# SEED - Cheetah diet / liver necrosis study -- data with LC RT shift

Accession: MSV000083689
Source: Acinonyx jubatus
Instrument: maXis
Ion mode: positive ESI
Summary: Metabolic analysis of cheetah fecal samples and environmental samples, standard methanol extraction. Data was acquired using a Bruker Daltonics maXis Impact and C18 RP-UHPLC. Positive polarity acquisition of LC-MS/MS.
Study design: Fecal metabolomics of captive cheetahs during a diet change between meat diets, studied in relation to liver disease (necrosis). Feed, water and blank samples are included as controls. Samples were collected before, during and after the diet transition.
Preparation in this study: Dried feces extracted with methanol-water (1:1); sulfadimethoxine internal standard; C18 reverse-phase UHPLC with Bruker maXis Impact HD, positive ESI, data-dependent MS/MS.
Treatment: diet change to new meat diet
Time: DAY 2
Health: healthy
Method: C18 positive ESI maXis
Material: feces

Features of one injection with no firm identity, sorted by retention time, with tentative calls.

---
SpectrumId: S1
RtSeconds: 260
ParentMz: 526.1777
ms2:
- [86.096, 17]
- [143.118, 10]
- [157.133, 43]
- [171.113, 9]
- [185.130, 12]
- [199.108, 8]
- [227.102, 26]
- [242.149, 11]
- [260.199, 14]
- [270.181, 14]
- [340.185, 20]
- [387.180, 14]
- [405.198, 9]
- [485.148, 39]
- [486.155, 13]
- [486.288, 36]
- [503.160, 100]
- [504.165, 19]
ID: Low-mass fragments fit 143.118 C7H15N2O+, 86.096 C5H12N+. Commonly read as 86.096 (leucine or isoleucine immonium), though other structures fit. No formula scored well. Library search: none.

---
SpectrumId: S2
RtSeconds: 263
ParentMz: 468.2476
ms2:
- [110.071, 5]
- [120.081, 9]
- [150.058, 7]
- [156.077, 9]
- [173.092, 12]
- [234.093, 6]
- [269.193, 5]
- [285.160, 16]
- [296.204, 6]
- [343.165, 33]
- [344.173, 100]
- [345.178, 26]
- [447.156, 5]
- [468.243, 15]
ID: Best ion formula, uncertain: C26H34N3O5+. Possibly formed in the source. Estimated probability 0.87.
Peak formulas, by exact mass: 344.173 C19H24N2O4+•; 343.165 C19H23N2O4+ (loss of C7H11NO); 285.160 C17H21N2O2+ (loss of C9H13NO3); 173.092 C7H13N2O3+; 156.077 C6H10N3O2+; 120.081 C8H10N+; 110.071 C5H8N3+

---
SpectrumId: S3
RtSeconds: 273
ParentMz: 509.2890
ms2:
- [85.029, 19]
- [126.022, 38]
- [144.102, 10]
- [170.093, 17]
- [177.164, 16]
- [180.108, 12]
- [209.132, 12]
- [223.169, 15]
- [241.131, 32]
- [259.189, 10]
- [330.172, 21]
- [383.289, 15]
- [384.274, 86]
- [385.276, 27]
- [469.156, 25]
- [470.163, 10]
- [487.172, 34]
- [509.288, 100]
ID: Likely formula C23H44N2O8S ([M+H]+, ion C23H45N2O8S+). Estimated probability 0.87.
Peak formulas, by exact mass: 509.288 C23H45N2O8S+ (precursor); 384.274 C21H38NO5+ (loss of C2H7NO3S); 383.289 C21H39N2O4+ (loss of C2H6O4S); 330.172 C16H28NO4S+ (loss of C7H17NO4); 259.189 C14H27O4+; 241.131 C12H19NO4+•; 223.169 C14H23O2+; 177.164 C13H21+; 144.102 C7H14NO2+; 126.022 C2H8NO3S+; 85.029 C4H5O2+
Chance of each structure for C23H44N2O8S [M+H]+: C[N+](C)(C)CC(CC(=O)[O-])OC(=O)CCCCCCCCCCCCC(=O)NCCS(=O)(=O)O (in silico), p=23%; none of these, p=77%
